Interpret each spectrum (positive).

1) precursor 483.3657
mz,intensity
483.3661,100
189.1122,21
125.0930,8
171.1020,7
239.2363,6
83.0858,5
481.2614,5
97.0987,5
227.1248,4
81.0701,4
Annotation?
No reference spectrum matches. No formula scored well. Small ions: 83.0858 C6H11+, 81.0701 C6H9+. tR 388 s.

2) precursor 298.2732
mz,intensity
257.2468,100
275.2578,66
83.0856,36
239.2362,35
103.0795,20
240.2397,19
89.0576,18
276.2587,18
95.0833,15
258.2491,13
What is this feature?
Best ion formula, uncertain: C18H36NO2+. Another ion of the same compound would help confirm this. tR 395 s.

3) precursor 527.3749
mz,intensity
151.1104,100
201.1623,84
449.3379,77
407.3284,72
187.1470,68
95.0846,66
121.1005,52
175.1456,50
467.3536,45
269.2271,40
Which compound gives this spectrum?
Best ion formula, uncertain: C33H51O5+. The call may need more than this one scan. Confidence 0.60. tR 401 s.
Assigned peaks: 95.0846 C7H11+; 121.1005 C9H13+; 151.1104 C10H15O+; 187.1470 C14H19+; 201.1623 C15H21+; 407.3284 C29H43O+; 449.3379 C31H45O2+ (loss of C2H6O3)

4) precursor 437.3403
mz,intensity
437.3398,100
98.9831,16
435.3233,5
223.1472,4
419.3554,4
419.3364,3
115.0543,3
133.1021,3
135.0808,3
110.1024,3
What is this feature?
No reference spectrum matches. No formula scored well. Small ions: 115.0543 C9H7+. tR 406 s.

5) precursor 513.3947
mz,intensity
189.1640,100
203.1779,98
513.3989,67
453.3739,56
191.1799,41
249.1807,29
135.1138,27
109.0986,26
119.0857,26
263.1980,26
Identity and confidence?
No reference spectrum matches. No formula scored well. tR 409 s.

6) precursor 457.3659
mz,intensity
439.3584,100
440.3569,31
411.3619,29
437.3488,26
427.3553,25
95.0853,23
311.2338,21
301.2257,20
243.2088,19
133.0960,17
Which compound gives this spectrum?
Composition C30H49O3+; not identified further. tR 411 s.

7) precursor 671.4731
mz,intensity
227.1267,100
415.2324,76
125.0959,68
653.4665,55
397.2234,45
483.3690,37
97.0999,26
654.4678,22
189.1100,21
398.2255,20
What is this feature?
Best ion formula, uncertain: C37H67O10+. tR 413 s.
Assigned peaks: 97.0999 C7H13+; 125.0959 C8H13O+; 189.1100 C9H17O4+; 227.1267 C12H19O4+

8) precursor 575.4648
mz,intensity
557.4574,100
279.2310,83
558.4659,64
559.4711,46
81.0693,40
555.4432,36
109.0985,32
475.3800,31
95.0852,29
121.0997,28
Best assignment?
Best ion formula, uncertain: C36H63O5+. A better scan would help confirm this. tR 417 s.

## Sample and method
Organism: Homo sapiens
MS platform: maXis
Study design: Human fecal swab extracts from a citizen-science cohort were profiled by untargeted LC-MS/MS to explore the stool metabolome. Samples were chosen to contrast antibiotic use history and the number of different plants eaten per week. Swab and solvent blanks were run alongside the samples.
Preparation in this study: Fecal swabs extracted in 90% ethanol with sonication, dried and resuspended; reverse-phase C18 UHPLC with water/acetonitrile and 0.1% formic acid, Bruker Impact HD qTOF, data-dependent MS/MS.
Material: feces (swab extract)
Extract: 90% ethanol
Project: AMG 500 09202016
